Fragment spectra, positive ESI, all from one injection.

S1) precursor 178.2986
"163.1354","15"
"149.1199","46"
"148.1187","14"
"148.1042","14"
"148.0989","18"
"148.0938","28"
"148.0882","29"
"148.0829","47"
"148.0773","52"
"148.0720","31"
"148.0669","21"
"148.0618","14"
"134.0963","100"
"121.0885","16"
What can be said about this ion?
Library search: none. Formula: undetermined. It comes off at 969 s.

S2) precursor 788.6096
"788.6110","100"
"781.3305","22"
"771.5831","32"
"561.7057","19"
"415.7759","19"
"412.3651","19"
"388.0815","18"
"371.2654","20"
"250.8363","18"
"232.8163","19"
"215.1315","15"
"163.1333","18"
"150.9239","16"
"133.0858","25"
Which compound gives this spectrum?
Tentative composition C40H86NO13+. It comes off at 974 s.

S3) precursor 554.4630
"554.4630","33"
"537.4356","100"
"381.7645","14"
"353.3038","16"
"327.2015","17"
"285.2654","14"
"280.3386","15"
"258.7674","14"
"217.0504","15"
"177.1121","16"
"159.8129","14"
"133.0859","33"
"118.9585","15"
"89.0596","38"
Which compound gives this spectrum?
Likely formula C29H60O8 ([M+NH4]+, ion C29H64NO8+). Likely class: Organooxygen compounds. This scan alone may not settle the call. Confidence 0.92. It comes off at 962 s.
Structure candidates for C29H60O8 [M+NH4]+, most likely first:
CCCCCCCCCCCCCCCOCCOCCOCCOCCOCCOCCOCCO, p=0.46
CC(C)CCCC(C)CCCC(C)CCOCCOCCOCCOCCOCCOCCOCCO, p=0.05
other, p=0.49
Peak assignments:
327.2015 = C14H31O8+
537.4356 = C29H61O8+ (loss of NH3)
554.4630 = precursor

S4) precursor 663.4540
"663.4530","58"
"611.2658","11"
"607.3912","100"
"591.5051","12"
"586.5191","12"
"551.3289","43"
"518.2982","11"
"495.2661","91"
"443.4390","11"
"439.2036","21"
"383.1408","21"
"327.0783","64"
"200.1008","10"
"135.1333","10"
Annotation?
[M+H]+ of C42H63O4P, probably Tris(2,4-di-tert-butylphenyl)phosphate, CC(C)(C)c1ccc(OP(=O)(Oc2ccc(C(C)(C)C)cc2C(C)(C)C)Oc2ccc(C(C)(C)C)cc2C(C)(C)C)c(C(C)(C)C)c1. Likely class: Organic phosphoric acids and derivatives. Confidence 0.71. It comes off at 968 s.
Structure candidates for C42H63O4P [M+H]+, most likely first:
Tris(2,4-di-tert-butylphenyl)phosphate, CC(C)(C)c1ccc(OP(=O)(Oc2ccc(C(C)(C)C)cc2C(C)(C)C)Oc2ccc(C(C)(C)C)cc2C(C)(C)C)c(C(C)(C)C)c1, p=0.71
other, p=0.29
Peak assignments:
327.0783 = C18H16O4P+
383.1408 = C22H24O4P+
439.2036 = C26H32O4P+
495.2661 = C30H40O4P+
551.3289 = C34H48O4P+
607.3912 = C38H56O4P+ (loss of C4H8)
663.4530 = precursor

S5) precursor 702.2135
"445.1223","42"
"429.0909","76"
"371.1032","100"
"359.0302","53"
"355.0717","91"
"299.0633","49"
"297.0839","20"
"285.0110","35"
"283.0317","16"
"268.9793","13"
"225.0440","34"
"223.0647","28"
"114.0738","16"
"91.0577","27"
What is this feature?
Likely siloxane background ion. Confidence 0.95. It comes off at 988 s.

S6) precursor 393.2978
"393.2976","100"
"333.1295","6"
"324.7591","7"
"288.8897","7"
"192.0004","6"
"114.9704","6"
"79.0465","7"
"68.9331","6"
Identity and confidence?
The ion is C22H42NaO4+. Another ion of the same compound would help confirm this. It comes off at 982 s.

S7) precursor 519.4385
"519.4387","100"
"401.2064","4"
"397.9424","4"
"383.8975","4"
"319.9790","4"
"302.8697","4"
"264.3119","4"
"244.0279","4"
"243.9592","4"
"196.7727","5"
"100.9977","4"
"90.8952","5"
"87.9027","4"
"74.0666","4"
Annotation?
Tentative composition C31H60NaO4+. Another ion of the same compound would help confirm this. It comes off at 967 s.

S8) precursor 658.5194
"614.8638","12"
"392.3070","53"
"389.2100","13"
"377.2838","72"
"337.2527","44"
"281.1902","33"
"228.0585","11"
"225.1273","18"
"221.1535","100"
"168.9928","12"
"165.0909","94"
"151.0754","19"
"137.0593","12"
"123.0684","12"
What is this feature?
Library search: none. Tentative formulas, best first: C44H68NO3+ (score 0.69, explains 76%). If C44H68NO3+: fragment formulas: 389.2100 C26H29O3+, 377.2838 C27H37O+, 337.2527 C24H33O+, 281.1902 C20H25O+, 225.1273 C16H17O+, 221.1535 C14H21O2+, 165.0909 C10H13O2+, 151.0754 C9H11O2+, 137.0593 C8H9O2+. It comes off at 990 s.

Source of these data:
Species: Escherichia coli
Mass spectrometer: Orbitrap Fusion Lumos
Preparation in this study: Culture extracted with methanol-water (4:1); reverse phase C18 LC-MS/MS, positive electrospray, Orbitrap Fusion Lumos.
Treatment: untreated
Material: bacterial culture
Genotype: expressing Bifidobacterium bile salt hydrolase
Extract: methanol-water (4:1)
Bile acid set: unconjugated (CD)
Method: C18 reverse phase, positive ESI, Orbitrap Fusion Lumos
Strain: BL21(DE3)
Dataset: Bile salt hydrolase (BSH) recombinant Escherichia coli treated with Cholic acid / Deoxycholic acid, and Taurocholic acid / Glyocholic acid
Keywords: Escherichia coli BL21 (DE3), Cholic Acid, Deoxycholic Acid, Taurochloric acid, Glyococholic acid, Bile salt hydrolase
